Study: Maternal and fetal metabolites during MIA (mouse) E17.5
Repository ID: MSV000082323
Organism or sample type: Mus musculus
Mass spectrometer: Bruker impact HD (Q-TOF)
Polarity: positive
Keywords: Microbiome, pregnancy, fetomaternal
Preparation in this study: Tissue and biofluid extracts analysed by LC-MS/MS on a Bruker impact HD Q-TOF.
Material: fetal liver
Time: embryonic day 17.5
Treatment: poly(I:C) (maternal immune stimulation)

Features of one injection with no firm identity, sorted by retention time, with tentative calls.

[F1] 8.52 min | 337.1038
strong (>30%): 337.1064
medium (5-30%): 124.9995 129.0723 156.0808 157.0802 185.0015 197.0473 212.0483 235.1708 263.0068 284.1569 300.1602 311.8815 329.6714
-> Fragments with one fitting formula: 156.0808 C11H10N+.

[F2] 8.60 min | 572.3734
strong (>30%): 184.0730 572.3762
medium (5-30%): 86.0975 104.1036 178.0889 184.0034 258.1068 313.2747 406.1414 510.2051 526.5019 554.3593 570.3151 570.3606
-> Tentatively the lipid LPC 22:4 (C30H54NO7P, [M+H]+). Confidence 0.58.
Annotated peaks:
  86.0975 = C5H12N+
  184.0730 = C5H15NO4P+
  313.2747 = C19H37O3+
  554.3593 = C30H53NO6P+ loss of H2O
  572.3762 = C30H55NO7P+ precursor

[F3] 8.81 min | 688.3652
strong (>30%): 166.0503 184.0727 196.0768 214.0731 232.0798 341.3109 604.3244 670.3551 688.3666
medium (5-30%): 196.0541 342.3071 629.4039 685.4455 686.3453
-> Losses from the precursor: H2O to 670.3551.
